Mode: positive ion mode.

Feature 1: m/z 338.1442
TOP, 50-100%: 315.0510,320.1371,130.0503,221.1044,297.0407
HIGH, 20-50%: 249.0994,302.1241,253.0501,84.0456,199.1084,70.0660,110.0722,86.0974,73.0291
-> Composition C13H24NO9+; not identified further. Another ion of the same compound would help confirm this. It comes off at 228 s.
Peak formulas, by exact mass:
302.1241: C13H20NO7+ loss of 2 H2O
130.0503: C5H8NO3+
86.0974: C5H12N+
84.0456: C4H6NO+
73.0291: C3H5O2+
70.0660: C4H8N+

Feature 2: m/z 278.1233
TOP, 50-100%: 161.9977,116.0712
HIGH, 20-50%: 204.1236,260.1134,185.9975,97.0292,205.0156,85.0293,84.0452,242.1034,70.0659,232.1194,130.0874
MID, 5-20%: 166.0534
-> C11H20NO7+; most likely C11H19NO7 as [M+H]+. No structure assigned. It comes off at 227 s.
Peak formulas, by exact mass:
260.1134: C11H18NO6+ loss of H2O
242.1034: C11H16NO5+ loss of 2 H2O
232.1194: C10H18NO5+ loss of CH2O2
204.1236: C9H18NO4+ loss of C2H2O3
130.0874: C6H12NO2+
116.0712: C5H10NO2+
97.0292: C5H5O2+
85.0293: C4H5O2+
84.0452: C4H6NO+
70.0659: C4H8N+

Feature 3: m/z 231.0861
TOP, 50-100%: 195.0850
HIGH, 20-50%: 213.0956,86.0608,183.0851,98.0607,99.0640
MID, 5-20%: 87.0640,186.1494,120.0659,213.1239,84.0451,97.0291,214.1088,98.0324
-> Low-mass fragments fit 120.0659 C4H10NO3+, 98.0607 C5H8NO+, 97.0291 C5H5O2+, 86.0608 C4H8NO+, 84.0451 C4H6NO+. It comes off at 226 s.

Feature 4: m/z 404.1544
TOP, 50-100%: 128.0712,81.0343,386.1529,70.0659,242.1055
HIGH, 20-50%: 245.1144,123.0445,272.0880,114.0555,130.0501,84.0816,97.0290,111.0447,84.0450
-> Low-mass fragments fit 130.0501 C5H8NO3+, 128.0712 C6H10NO2+, 123.0445 C7H7O2+, 114.0555 C5H8NO2+, 111.0447 C6H7O2+, 97.0290 C5H5O2+, 84.0816 C5H10N+, 84.0450 C4H6NO+, 81.0343 C5H5O+, 70.0659 C4H8N+. Commonly read as 84.0816 (lysine or pipecolate immonium), 84.0450 (glutamate or glutamine fragment), 70.0659 (proline immonium), though other structures fit. It comes off at 228 s.

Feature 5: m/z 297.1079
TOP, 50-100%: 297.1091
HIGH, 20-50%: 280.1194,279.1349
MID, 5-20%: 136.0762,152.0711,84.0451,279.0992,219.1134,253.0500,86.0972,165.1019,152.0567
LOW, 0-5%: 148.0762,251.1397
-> Best ion formula, uncertain: C13H17N2O6+. This spectrum alone may not be enough to confirm it. It comes off at 229 s.
Peak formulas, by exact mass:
297.1091: C13H17N2O6+ precursor
279.0992: C13H15N2O5+ loss of H2O
219.1134: C12H15N2O2+ loss of CH2O4
152.0711: C8H10NO2+
152.0567: C4H10NO5+
148.0762: C9H10NO+
136.0762: C8H10NO+
86.0972: C5H12N+
84.0451: C4H6NO+

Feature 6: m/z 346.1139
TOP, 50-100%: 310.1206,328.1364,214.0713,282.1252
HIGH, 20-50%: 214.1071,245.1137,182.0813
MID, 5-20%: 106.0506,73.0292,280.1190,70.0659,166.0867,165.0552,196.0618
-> Reads as calcium adduct ion (CaC17H24NO2S+). It comes off at 227 s.

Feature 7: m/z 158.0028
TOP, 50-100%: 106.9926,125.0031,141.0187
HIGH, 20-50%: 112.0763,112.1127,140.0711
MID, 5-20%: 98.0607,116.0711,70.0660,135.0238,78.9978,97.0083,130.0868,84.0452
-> Unknown. It comes off at 229 s.

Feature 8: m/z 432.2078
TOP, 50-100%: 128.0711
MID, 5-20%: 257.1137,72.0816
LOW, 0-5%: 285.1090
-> Low-mass fragments fit 128.0711 C6H10NO2+, 72.0816 C4H10N+. It comes off at 228 s.

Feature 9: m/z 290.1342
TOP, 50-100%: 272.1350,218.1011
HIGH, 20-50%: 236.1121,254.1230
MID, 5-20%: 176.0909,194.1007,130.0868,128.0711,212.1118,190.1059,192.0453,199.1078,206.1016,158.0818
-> Best ion formula, uncertain: C11H20N3O6+. Another ion of the same compound would help confirm this. It comes off at 227 s.

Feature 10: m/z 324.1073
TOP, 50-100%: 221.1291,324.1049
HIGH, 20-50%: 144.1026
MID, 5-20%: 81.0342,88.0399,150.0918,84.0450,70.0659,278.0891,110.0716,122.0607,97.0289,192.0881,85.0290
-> Low-mass fragments fit 150.0918 C9H12NO+, 144.1026 C7H14NO2+, 122.0607 C7H8NO+, 110.0716 C5H8N3+, 97.0289 C5H5O2+, 88.0399 C3H6NO2+, 85.0290 C4H5O2+, 84.0450 C4H6NO+, 81.0342 C5H5O+, 70.0659 C4H8N+. It comes off at 228 s.

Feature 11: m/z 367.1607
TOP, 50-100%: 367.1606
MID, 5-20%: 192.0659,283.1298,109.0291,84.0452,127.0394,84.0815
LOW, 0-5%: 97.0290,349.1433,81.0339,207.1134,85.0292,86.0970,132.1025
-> Tentative formulas, best first: C16H23N4O6+ (84% of fragment height). Low-mass fragments fit 132.1025 C6H14NO2+, 127.0394 C6H7O3+, 109.0291 C6H5O2+, 97.0290 C5H5O2+, 86.0970 C5H12N+, 85.0292 C4H5O2+, 84.0815 C5H10N+, 84.0452 C4H6NO+, 81.0339 C5H5O+. Commonly read as 86.0970 (leucine or isoleucine immonium), 84.0815 (lysine or pipecolate immonium), 84.0452 (glutamate or glutamine fragment), though other structures fit. It comes off at 228 s.

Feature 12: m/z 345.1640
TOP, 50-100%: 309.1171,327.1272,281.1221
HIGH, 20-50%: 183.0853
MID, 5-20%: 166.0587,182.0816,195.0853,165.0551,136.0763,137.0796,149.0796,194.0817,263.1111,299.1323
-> Low-mass fragments fit 136.0763 C8H10NO+. It comes off at 229 s.

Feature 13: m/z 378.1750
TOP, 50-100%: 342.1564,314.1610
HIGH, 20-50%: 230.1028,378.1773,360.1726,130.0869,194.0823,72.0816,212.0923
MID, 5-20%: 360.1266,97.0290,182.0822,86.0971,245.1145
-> Best ion formula, uncertain: C16H28NO9+. It comes off at 228 s.
Peak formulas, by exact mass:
378.1773: C16H28NO9+ precursor
342.1564: C16H24NO7+ loss of 2 H2O
314.1610: C15H24NO6+ loss of CH2O2 + H2O
230.1028: C10H16NO5+
212.0923: C10H14NO4+
194.0823: C10H12NO3+
182.0822: C9H12NO3+
130.0869: C6H12NO2+
97.0290: C5H5O2+
86.0971: C5H12N+
72.0816: C4H10N+

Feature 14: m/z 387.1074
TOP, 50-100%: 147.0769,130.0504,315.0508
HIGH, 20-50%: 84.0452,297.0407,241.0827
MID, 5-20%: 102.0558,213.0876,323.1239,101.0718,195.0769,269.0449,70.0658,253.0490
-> Low-mass fragments fit 147.0769 C5H11N2O3+, 130.0504 C5H8NO3+, 102.0558 C4H8NO2+, 101.0718 C4H9N2O+, 84.0452 C4H6NO+, 70.0658 C4H8N+. Commonly read as 84.0452 (glutamate or glutamine fragment), though other structures fit. It comes off at 228 s.

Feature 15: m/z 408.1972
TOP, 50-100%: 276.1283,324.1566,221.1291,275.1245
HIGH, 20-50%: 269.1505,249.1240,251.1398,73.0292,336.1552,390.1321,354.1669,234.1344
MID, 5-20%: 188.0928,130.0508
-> Neutral losses: 3 H2O to 354.1669. Low-mass fragments fit 130.0508 C5H8NO3+, 73.0292 C3H5O2+. It comes off at 226 s.

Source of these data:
Source given for the study: cereal vinegar sediment (food)
Mass spectrometer: Q Exactive HF-X
Sample: extract: 80% methanol; method: positive mode, HSS T3, Q Exactive HF-X; material: cereal vinegar sediment
Study: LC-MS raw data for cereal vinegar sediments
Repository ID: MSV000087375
